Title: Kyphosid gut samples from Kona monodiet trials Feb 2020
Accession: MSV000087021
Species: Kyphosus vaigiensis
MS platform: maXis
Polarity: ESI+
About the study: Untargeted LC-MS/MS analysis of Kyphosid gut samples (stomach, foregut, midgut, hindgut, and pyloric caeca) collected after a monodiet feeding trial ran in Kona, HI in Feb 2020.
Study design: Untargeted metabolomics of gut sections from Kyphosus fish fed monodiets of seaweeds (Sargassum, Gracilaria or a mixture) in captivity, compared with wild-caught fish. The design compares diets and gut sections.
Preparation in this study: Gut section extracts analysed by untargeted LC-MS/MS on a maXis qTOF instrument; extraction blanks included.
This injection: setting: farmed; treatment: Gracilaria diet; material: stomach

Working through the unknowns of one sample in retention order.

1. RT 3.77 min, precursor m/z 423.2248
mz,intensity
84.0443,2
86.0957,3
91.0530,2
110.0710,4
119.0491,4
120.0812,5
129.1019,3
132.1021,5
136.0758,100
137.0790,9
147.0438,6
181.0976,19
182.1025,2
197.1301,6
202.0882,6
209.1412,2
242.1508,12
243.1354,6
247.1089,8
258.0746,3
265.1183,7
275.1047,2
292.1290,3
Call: Tentatively Tyr-Gln-Leu, CC(C)CC(NC(=O)C(CCC(N)=O)NC(=O)C(N)Cc1ccc(O)cc1)C(=O)O or a related isomer (C20H30N4O6, [M+H]+).
Peak formulas, by exact mass: 265.1183: C13H17N2O4+; 247.1089: C13H15N2O3+; 181.0976: C9H13N2O2+; 147.0438: C9H7O2+; 136.0758: C8H10NO+; 132.1021: C6H14NO2+
Possible structures for C20H30N4O6 [M+H]+ (probability): Tyr-Gln-Leu, CC(C)CC(NC(=O)C(CCC(N)=O)NC(=O)C(N)Cc1ccc(O)cc1)C(=O)O (34%); Tyr-Gln-Ile, CCC(C)C(NC(=O)C(CCC(N)=O)NC(=O)C(N)Cc1ccc(O)cc1)C(=O)O (11%); something else (55%)

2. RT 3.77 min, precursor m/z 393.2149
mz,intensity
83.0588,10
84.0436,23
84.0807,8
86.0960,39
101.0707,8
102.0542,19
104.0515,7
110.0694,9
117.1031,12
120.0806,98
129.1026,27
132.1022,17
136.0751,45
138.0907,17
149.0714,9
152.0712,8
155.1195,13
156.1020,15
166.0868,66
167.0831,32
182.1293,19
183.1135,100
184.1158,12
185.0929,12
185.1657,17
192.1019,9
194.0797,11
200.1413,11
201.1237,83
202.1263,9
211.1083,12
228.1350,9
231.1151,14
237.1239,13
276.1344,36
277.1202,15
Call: Tentatively Val-Gln-Phe, CC(C)C(N)C(=O)NC(CCC(N)=O)C(=O)NC(Cc1ccccc1)C(=O)O or a related isomer (C19H28N4O5, [M+H]+).
Peak formulas, by exact mass: 277.1202: C17H15N3O+•; 276.1344: C14H18N3O3+; 237.1239: C12H17N2O3+; 228.1350: C10H18N3O3+; 211.1083: C10H15N2O3+; 201.1237: C9H17N2O3+; 192.1019: C11H14NO2+; 185.1657: C10H21N2O+; 185.0929: C8H13N2O3+; 183.1135: C9H15N2O2+; 182.1293: C9H16N3O+; 166.0868: C9H12NO2+; 156.1020: C8H14NO2+; 152.0712: C8H10NO2+; 149.0714: C8H9N2O+; 138.0907: C8H12NO+; 136.0751: C8H10NO+; 132.1022: C6H14NO2+; 117.1031: C5H13N2O+; 102.0542: C4H8NO2+; 101.0707: C4H9N2O+; 86.0960: C5H12N+; 84.0807: C5H10N+; 84.0436: C4H6NO+
Possible structures for C19H28N4O5 [M+H]+ (probability): Val-Gln-Phe, CC(C)C(N)C(=O)NC(CCC(N)=O)C(=O)NC(Cc1ccccc1)C(=O)O (40%); Gln-Val-Phe, CC(C)C(NC(=O)C(N)CCC(N)=O)C(=O)NC(Cc1ccccc1)C(=O)O (4%); something else (56%)

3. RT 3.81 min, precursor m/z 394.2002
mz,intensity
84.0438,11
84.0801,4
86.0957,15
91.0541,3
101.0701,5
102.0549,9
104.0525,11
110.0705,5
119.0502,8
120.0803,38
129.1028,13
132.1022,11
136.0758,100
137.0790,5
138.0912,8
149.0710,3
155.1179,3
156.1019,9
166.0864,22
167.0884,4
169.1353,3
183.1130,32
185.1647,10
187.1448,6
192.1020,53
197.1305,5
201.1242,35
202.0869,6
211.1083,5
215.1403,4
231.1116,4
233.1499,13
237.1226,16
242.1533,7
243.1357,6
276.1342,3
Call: Tentative composition C19H28N3O6+. This scan alone may not settle the call.
Peak formulas, by exact mass: 242.1533: C16H20NO+; 237.1226: C12H17N2O3+; 233.1499: C10H21N2O4+; 211.1083: C10H15N2O3+; 202.0869: C12H12NO2+; 201.1242: C9H17N2O3+; 192.1020: C11H14NO2+; 187.1448: C9H19N2O2+; 185.1647: C10H21N2O+; 183.1130: C9H15N2O2+; 166.0864: C9H12NO2+; 156.1019: C8H14NO2+; 138.0912: C8H12NO+; 136.0758: C8H10NO+; 132.1022: C6H14NO2+; 110.0705: C5H8N3+; 102.0549: C4H8NO2+; 101.0701: C4H9N2O+; 86.0957: C5H12N+; 84.0438: C4H6NO+
Possible structures for C19H27N3O6 [M+H]+ (probability): Leu-Asp-Phe, CC(C)CC(N)C(=O)NC(CC(=O)O)C(=O)NC(Cc1ccccc1)C(=O)O (18%); something else (82%)

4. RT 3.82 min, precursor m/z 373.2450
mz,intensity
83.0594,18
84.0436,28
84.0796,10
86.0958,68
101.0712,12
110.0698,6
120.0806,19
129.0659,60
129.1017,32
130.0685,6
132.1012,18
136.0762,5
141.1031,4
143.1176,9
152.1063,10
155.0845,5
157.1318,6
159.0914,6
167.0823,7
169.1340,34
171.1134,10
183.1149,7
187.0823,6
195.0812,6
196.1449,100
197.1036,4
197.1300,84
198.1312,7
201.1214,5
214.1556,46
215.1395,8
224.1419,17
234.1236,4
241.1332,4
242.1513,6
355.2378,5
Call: Tentatively Gln-Leu-Ile, CCC(C)C(NC(=O)C(CC(C)C)NC(=O)C(N)CCC(N)=O)C(=O)O or a related isomer (C17H32N4O5, [M+H]+).
Peak formulas, by exact mass: 241.1332: C15H17N2O+; 224.1419: C16H18N+; 215.1395: C10H19N2O3+; 214.1556: C10H20N3O2+; 197.1036: C8H13N4O2+; 196.1449: C10H18N3O+; 195.0812: C14H11O+; 187.0823: C6H11N4O3+; 171.1134: C8H15N2O2+; 169.1340: C9H17N2O+; 167.0823: C8H11N2O2+; 159.0914: C10H11N2+; 155.0845: C12H11+; 152.1063: C9H14NO+; 143.1176: C7H15N2O+; 141.1031: C7H13N2O+; 136.0762: C8H10NO+; 132.1012: C6H14NO2+; 129.0659: C5H9N2O2+; 101.0712: C4H9N2O+; 86.0958: C5H12N+; 84.0796: C5H10N+; 84.0436: C4H6NO+; 83.0594: C4H7N2+
Possible structures for C17H32N4O5 [M+H]+ (probability): Gln-Ile-Leu, CCC(C)C(NC(=O)C(N)CCC(N)=O)C(=O)NC(CC(C)C)C(=O)O (13%); Gln-Leu-Leu, CC(C)CC(NC(=O)C(CC(C)C)NC(=O)C(N)CCC(N)=O)C(=O)O (12%); Gln-Leu-Ile, CCC(C)C(NC(=O)C(CC(C)C)NC(=O)C(N)CCC(N)=O)C(=O)O (8%); Gln-Ile-Ile, CCC(C)C(NC(=O)C(NC(=O)C(N)CCC(N)=O)C(C)CC)C(=O)O (6%); something else (61%)

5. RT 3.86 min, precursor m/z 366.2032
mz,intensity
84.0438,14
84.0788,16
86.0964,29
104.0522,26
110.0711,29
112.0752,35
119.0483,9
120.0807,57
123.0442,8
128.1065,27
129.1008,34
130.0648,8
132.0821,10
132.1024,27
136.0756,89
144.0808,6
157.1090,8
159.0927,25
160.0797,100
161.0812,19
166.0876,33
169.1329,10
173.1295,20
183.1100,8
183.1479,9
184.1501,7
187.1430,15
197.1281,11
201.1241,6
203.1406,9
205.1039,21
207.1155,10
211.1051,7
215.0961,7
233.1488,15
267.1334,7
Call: Tentative composition C18H28N3O5+.
Peak formulas, by exact mass: 267.1334: C13H19N2O4+ loss of C5H9NO; 233.1488: C10H21N2O4+; 207.1155: C16H15+; 201.1241: C9H17N2O3+; 197.1281: C10H17N2O2+; 187.1430: C9H19N2O2+; 183.1479: C10H19N2O+; 169.1329: C9H17N2O+; 144.0808: C10H10N+; 136.0756: C8H10NO+; 132.1024: C6H14NO2+; 130.0648: C9H8N+; 128.1065: C7H14NO+; 123.0442: C7H7O2+; 119.0483: C8H7O+; 112.0752: C6H10NO+; 110.0711: C5H8N3+; 86.0964: C5H12N+; 84.0438: C4H6NO+

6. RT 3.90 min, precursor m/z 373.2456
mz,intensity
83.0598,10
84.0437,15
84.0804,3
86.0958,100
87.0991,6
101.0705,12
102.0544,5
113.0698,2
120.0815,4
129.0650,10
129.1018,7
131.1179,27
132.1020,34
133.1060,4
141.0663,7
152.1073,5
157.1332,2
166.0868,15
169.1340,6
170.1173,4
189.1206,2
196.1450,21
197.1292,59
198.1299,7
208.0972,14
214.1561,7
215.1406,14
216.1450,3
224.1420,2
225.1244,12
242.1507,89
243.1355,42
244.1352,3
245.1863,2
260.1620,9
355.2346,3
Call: Tentatively Gln-Leu-Ile, CCC(C)C(NC(=O)C(CC(C)C)NC(=O)C(N)CCC(N)=O)C(=O)O or a related isomer (C17H32N4O5, [M+H]+).
Peak formulas, by exact mass: 243.1355: C14H17N3O+•; 242.1507: C11H20N3O3+; 225.1244: C11H17N2O3+; 197.1292: C10H17N2O2+; 196.1450: C10H18N3O+; 169.1340: C9H17N2O+; 166.0868: C9H12NO2+; 152.1073: C9H14NO+; 141.0663: C6H9N2O2+; 132.1020: C6H14NO2+; 131.1179: C6H15N2O+; 129.0650: C5H9N2O2+; 102.0544: C4H8NO2+; 101.0705: C4H9N2O+; 86.0958: C5H12N+; 84.0437: C4H6NO+; 83.0598: C4H7N2+

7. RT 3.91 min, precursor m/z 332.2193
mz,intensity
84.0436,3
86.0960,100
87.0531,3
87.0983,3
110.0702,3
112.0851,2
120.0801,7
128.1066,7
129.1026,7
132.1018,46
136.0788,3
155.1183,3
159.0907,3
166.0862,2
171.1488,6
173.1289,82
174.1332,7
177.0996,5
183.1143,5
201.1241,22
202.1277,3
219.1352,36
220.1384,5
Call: Tentatively Leu-Ser-Ile, CCC(C)C(NC(=O)C(CO)NC(=O)C(N)CC(C)C)C(=O)O or a related isomer (C15H29N3O5, [M+H]+).
Peak formulas, by exact mass: 219.1352: C12H17N3O+•; 201.1241: C9H17N2O3+; 173.1289: C8H17N2O2+; 171.1488: C9H19N2O+; 132.1018: C6H14NO2+; 128.1066: C7H14NO+; 86.0960: C5H12N+
Possible structures for C15H29N3O5 [M+H]+ (probability): Ile-Ser-Ile, CCC(C)C(N)C(=O)NC(CO)C(=O)NC(C(=O)O)C(C)CC (11%); Leu-Ser-Leu, CC(C)CC(N)C(=O)NC(CO)C(=O)NC(CC(C)C)C(=O)O (6%); Ile-Ser-Leu, CCC(C)C(N)C(=O)NC(CO)C(=O)NC(CC(C)C)C(=O)O (4%); Leu-Ser-Ile, CCC(C)C(NC(=O)C(CO)NC(=O)C(N)CC(C)C)C(=O)O (4%); something else (75%)

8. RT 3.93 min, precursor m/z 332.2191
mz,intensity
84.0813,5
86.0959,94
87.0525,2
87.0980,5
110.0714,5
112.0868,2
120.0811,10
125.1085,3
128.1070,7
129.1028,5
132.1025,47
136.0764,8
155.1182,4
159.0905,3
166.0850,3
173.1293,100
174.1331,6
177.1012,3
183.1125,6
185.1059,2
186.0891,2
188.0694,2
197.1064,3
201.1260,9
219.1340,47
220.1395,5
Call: Tentatively Leu-Ser-Ile, CCC(C)C(NC(=O)C(CO)NC(=O)C(N)CC(C)C)C(=O)O or a related isomer (C15H29N3O5, [M+H]+).
Peak formulas, by exact mass: 219.1340: C9H19N2O4+; 183.1125: C9H15N2O2+; 173.1293: C8H17N2O2+; 155.1182: C8H15N2O+; 136.0764: C8H10NO+; 132.1025: C6H14NO2+; 128.1070: C7H14NO+; 110.0714: C5H8N3+; 86.0959: C5H12N+; 84.0813: C5H10N+
Possible structures for C15H29N3O5 [M+H]+ (probability): Ile-Ser-Ile, CCC(C)C(N)C(=O)NC(CO)C(=O)NC(C(=O)O)C(C)CC (11%); Leu-Ser-Leu, CC(C)CC(N)C(=O)NC(CO)C(=O)NC(CC(C)C)C(=O)O (6%); Ile-Ser-Leu, CCC(C)C(N)C(=O)NC(CO)C(=O)NC(CC(C)C)C(=O)O (4%); Leu-Ser-Ile, CCC(C)C(NC(=O)C(CO)NC(=O)C(N)CC(C)C)C(=O)O (4%); something else (75%)

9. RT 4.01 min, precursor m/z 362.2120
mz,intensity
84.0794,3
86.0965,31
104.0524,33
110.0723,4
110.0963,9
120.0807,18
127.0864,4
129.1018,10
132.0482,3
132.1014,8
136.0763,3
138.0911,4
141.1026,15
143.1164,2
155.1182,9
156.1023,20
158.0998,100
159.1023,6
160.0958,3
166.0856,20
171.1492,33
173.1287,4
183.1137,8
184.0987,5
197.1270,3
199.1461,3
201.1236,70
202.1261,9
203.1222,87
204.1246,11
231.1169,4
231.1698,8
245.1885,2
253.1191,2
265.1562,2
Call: Likely formula C16H31N3O4S ([M+H]+, ion C16H32N3O4S+).
Peak formulas, by exact mass: 231.1698: C11H23N2O3+; 203.1222: C9H19N2OS+; 201.1236: C9H17N2O3+; 183.1137: C9H15N2O2+; 171.1492: C9H19N2O+; 166.0856: C9H12NO2+; 158.0998: C8H16NS+; 156.1023: C8H14NO2+; 155.1182: C8H15N2O+; 141.1026: C7H13N2O+; 138.0911: C8H12NO+; 132.1014: C6H14NO2+; 127.0864: C6H11N2O+; 110.0963: C7H12N+; 104.0524: C4H10NS+; 86.0965: C5H12N+

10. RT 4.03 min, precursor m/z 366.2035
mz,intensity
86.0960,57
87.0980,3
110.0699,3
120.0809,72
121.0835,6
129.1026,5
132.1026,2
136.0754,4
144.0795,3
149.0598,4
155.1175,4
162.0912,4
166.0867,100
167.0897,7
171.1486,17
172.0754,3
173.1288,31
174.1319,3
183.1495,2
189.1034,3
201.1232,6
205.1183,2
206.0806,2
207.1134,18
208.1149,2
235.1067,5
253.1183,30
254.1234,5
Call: Likely formula C18H27N3O5 ([M+H]+, ion C18H28N3O5+). Class: Polypeptides.
Peak formulas, by exact mass: 253.1183: C12H17N2O4+; 235.1067: C12H15N2O3+; 207.1134: C11H15N2O2+; 201.1232: C9H17N2O3+; 173.1288: C8H17N2O2+; 171.1486: C9H19N2O+; 166.0867: C9H12NO2+; 155.1175: C8H15N2O+; 149.0598: C9H9O2+; 86.0960: C5H12N+
Possible structures for C18H27N3O5 [M+H]+ (probability): Leu-Ser-Phe, CC(C)CC(N)C(=O)NC(CO)C(=O)NC(Cc1ccccc1)C(=O)O (21%); Ile-Ser-Phe, CCC(C)C(N)C(=O)NC(CO)C(=O)NC(Cc1ccccc1)C(=O)O (9%); something else (70%)

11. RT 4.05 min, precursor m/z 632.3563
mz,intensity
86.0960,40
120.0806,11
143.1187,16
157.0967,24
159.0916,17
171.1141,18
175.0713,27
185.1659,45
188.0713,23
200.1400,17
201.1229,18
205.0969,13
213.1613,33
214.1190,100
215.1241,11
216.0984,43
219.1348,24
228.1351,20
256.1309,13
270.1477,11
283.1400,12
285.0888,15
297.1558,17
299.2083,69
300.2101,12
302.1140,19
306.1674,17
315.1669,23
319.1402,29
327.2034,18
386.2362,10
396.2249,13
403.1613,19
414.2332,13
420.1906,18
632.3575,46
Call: Low-mass fragments fit 159.0916 C10H11N2+, 143.1187 C7H15N2O+, 86.0960 C5H12N+.

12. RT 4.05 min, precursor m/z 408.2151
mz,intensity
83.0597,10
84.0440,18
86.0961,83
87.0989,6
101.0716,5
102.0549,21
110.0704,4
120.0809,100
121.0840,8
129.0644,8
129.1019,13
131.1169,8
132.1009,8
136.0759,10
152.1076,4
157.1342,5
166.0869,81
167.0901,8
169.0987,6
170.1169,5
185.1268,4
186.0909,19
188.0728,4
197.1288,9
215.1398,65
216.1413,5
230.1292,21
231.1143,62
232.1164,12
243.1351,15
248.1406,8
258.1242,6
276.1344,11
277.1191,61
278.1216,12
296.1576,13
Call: Likely formula C20H29N3O6 ([M+H]+, ion C20H30N3O6+).
Peak formulas, by exact mass: 277.1191: C14H17N2O4+; 276.1344: C14H18N3O3+; 258.1242: C14H16N3O2+; 243.1351: C11H19N2O4+; 230.1292: C13H16N3O+; 215.1398: C10H19N2O3+; 197.1288: C10H17N2O2+; 186.0909: C12H12NO+; 170.1169: C9H16NO2+; 166.0869: C9H12NO2+; 157.1342: C8H17N2O+; 152.1076: C9H14NO+; 136.0759: C8H10NO+; 132.1009: C6H14NO2+; 131.1169: C6H15N2O+; 110.0704: C5H8N3+; 102.0549: C4H8NO2+; 101.0716: C4H9N2O+; 86.0961: C5H12N+; 84.0440: C4H6NO+; 83.0597: C4H7N2+
Possible structures for C20H29N3O6 [M+H]+ (probability): Ile-Glu-Phe, CCC(C)C(N)C(=O)NC(CCC(=O)O)C(=O)NC(Cc1ccccc1)C(=O)O (17%); Leu-Glu-Phe, CC(C)CC(N)C(=O)NC(CCC(=O)O)C(=O)NC(Cc1ccccc1)C(=O)O (13%); something else (70%)

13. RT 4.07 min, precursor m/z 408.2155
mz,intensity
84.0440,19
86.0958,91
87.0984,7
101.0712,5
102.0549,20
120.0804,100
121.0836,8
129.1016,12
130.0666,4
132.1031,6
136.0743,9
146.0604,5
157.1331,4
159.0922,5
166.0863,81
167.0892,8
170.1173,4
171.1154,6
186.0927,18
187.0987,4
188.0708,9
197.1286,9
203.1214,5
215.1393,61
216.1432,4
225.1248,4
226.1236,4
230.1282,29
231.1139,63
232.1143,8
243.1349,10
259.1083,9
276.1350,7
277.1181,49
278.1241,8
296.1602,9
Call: Tentatively Glu-Ile-Phe, CCC(C)C(NC(=O)C(N)CCC(=O)O)C(=O)NC(Cc1ccccc1)C(=O)O or a related isomer (C20H29N3O6, [M+H]+). Class: Polypeptides.
Peak formulas, by exact mass: 296.1602: C14H22N3O4+; 277.1181: C14H17N2O4+; 276.1350: C14H18N3O3+; 259.1083: C14H15N2O3+; 243.1349: C11H19N2O4+; 231.1139: C13H15N2O2+; 230.1282: C13H16N3O+; 215.1393: C10H19N2O3+; 197.1286: C10H17N2O2+; 188.0708: C11H10NO2+; 170.1173: C9H16NO2+; 166.0863: C9H12NO2+; 159.0922: C10H11N2+; 146.0604: C9H8NO+; 102.0549: C4H8NO2+; 101.0712: C4H9N2O+; 86.0958: C5H12N+; 84.0440: C4H6NO+
Possible structures for C20H29N3O6 [M+H]+ (probability): Glu-Phe-Ile, CCC(C)C(NC(=O)C(Cc1ccccc1)NC(=O)C(N)CCC(=O)O)C(=O)O (10%); Glu-Ile-Phe, CCC(C)C(NC(=O)C(N)CCC(=O)O)C(=O)NC(Cc1ccccc1)C(=O)O (7%); something else (83%)

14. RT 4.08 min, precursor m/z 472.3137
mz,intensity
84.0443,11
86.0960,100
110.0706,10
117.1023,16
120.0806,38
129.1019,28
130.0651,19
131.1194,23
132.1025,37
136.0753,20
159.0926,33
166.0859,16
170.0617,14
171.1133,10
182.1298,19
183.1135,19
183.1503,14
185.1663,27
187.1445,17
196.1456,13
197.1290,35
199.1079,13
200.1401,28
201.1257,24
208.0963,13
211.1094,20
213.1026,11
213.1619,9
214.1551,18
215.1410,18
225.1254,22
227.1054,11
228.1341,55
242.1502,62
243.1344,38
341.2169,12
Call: Tentative composition C22H42N5O6+.
Peak formulas, by exact mass: 341.2169: C16H29N4O4+; 243.1344: C11H19N2O4+; 242.1502: C11H20N3O3+; 228.1341: C10H18N3O3+; 225.1254: C14H15N3+•; 215.1410: C13H17N3+•; 214.1551: C10H20N3O2+; 213.1026: C13H13N2O+; 211.1094: C13H13N3+•; 208.0963: C11H14NO3+; 201.1257: C12H15N3+•; 200.1401: C9H18N3O2+; 199.1079: C9H15N2O3+; 197.1290: C10H17N2O2+; 187.1445: C9H19N2O2+; 183.1135: C9H15N2O2+; 171.1133: C8H15N2O2+; 166.0859: C9H12NO2+; 136.0753: C8H10NO+; 132.1025: C6H14NO2+; 130.0651: C9H8N+; 117.1023: C5H13N2O+; 110.0706: C5H8N3+; 86.0960: C5H12N+; 84.0443: C4H6NO+

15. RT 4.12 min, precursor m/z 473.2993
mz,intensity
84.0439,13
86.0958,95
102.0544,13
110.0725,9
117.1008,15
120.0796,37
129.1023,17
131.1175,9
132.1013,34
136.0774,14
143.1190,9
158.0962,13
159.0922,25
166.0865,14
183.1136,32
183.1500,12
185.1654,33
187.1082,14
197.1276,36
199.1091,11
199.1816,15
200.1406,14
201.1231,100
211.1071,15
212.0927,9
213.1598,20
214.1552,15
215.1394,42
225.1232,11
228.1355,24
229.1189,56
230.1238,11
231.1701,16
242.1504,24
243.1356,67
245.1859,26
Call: Likely formula C22H40N4O7 ([M+H]+, ion C22H41N4O7+). This scan alone may not settle the call.
Peak formulas, by exact mass: 245.1859: C12H25N2O3+; 243.1356: C14H17N3O+•; 242.1504: C11H20N3O3+; 231.1701: C11H23N2O3+; 229.1189: C10H17N2O4+; 225.1232: C11H17N2O3+; 215.1394: C10H19N2O3+; 214.1552: C10H20N3O2+; 213.1598: C11H21N2O2+; 212.0927: C10H14NO4+; 211.1071: C10H15N2O3+; 201.1231: C9H17N2O3+; 199.1816: C11H23N2O+; 199.1091: C12H13N3+•; 197.1276: C10H17N2O2+; 187.1082: C8H15N2O3+; 185.1654: C10H21N2O+; 183.1500: C10H19N2O+; 183.1136: C9H15N2O2+; 166.0865: C9H12NO2+; 159.0922: C10H11N2+; 158.0962: C11H12N+; 132.1013: C6H14NO2+; 131.1175: C6H15N2O+; 102.0544: C4H8NO2+; 86.0958: C5H12N+; 84.0439: C4H6NO+

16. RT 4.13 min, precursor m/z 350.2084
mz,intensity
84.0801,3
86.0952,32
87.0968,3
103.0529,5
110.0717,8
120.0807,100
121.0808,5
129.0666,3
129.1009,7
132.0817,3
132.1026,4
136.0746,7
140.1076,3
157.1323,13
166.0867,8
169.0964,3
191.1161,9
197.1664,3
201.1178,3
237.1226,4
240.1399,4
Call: Tentatively Ala-Phe-Ile, CCC(C)C(NC(=O)C(Cc1ccccc1)NC(=O)C(C)N)C(=O)O or a related isomer (C18H27N3O4, [M+H]+).
Peak formulas, by exact mass: 166.0867: C9H12NO2+; 157.1323: C8H17N2O+; 136.0746: C8H10NO+; 110.0717: C5H8N3+
Possible structures for C18H27N3O4 [M+H]+ (probability): Ala-Phe-Leu, CC(C)CC(NC(=O)C(Cc1ccccc1)NC(=O)C(C)N)C(=O)O (16%); Ala-Phe-Ile, CCC(C)C(NC(=O)C(Cc1ccccc1)NC(=O)C(C)N)C(=O)O (12%); something else (72%)
